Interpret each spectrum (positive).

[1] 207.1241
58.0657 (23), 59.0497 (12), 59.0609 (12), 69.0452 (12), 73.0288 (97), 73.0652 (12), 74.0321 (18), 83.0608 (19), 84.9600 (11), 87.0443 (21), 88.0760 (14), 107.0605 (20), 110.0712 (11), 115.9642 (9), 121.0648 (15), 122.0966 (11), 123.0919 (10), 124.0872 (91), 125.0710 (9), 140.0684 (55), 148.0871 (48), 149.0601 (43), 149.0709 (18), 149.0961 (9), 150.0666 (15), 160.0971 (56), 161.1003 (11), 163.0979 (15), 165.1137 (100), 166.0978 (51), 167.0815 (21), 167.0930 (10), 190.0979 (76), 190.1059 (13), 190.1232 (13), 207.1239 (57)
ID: Best ion formula, uncertain: C10H15N4O+. Estimated probability 0.77. Elutes at 8.2 min.
Peak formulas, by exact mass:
58.0657 C3H8N+
59.0497 C3H7O+
59.0609 C2H7N2+
69.0452 C3H5N2+
73.0652 C4H9O+
83.0608 C4H7N2+
88.0760 C4H10NO+
107.0605 C6H7N2+
110.0712 C5H8N3+ loss of C5H7NO
121.0648 C8H9O+ loss of C2H6N4
122.0966 C8H12N+ loss of C2H3N3O
123.0919 C7H11N2+ loss of C3H4N2O
124.0872 C6H10N3+ loss of C4H5NO
125.0710 C6H9N2O+ loss of C4H6N2
148.0871 C8H10N3+ loss of C2H5NO
149.0709 C8H9N2O+ loss of C2H6N2
150.0666 C7H8N3O+ loss of C3H7N
163.0979 C8H11N4+ loss of C2H4O
165.1137 C8H13N4+ loss of C2H2O
166.0978 C8H12N3O+ loss of C2H3N
167.0930 C7H11N4O+ loss of C3H4
190.0979 C10H12N3O+ loss of NH3
207.1239 C10H15N4O+ (precursor)

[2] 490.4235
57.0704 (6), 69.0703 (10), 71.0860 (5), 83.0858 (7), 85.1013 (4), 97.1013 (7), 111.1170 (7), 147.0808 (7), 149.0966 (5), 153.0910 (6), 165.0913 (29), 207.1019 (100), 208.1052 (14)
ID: Small ions: 165.0913 C10H13O2+, 111.1170 C8H15+, 97.1013 C7H13+, 83.0858 C6H11+, 71.0860 C5H11+, 69.0703 C5H9+, 57.0704 C4H9+. Elutes at 7.8 min.

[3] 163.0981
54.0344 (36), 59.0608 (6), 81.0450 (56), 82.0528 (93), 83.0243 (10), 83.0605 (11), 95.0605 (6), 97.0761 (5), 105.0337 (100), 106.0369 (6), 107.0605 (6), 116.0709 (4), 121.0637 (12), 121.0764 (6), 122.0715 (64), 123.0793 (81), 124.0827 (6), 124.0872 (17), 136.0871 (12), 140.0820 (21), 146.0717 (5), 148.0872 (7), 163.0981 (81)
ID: Composition C8H11N4+; not identified further. Estimated probability 1.00. Elutes at 7.0 min.
Peak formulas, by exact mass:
54.0344 C3H4N+
59.0608 C2H7N2+
81.0450 C4H5N2+ loss of C4H6N2
83.0605 C4H7N2+ loss of C4H4N2
95.0605 C5H7N2+ loss of C3H4N2
97.0761 C5H9N2+ loss of C3H2N2
107.0605 C6H7N2+ loss of C2H4N2
121.0637 C6H7N3+•
121.0764 C7H9N2+ loss of CH2N2
122.0715 C6H8N3+ loss of C2H3N
123.0793 C6H9N3+•
124.0872 C6H10N3+ loss of C2HN
136.0871 C7H10N3+ loss of HCN
146.0717 C8H8N3+ loss of NH3
163.0981 C8H11N4+ (precursor)

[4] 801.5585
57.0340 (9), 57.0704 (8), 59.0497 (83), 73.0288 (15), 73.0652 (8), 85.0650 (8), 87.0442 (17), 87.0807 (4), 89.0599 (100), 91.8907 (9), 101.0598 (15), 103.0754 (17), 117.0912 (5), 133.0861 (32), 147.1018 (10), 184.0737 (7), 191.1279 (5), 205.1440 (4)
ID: Small ions: 147.1018 C7H15O3+, 133.0861 C6H13O3+, 117.0912 C6H13O2+, 103.0754 C5H11O2+, 101.0598 C5H9O2+, 89.0599 C4H9O2+, 87.0442 C4H7O2+, 85.0650 C5H9O+, 73.0652 C4H9O+, 73.0288 C3H5O2+, 59.0497 C3H7O+, 57.0704 C4H9+, 57.0340 C3H5O+. Elutes at 7.1 min.

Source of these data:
Sample origin: Mus musculus
Instrument: Q Exactive
Study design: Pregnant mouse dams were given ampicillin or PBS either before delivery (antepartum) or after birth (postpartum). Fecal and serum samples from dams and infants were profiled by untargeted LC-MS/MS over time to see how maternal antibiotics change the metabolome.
Run details: material: feces; method: C18 positive mode DDA Q Exactive
Title: Maternal Infant Mouse Antibiotics
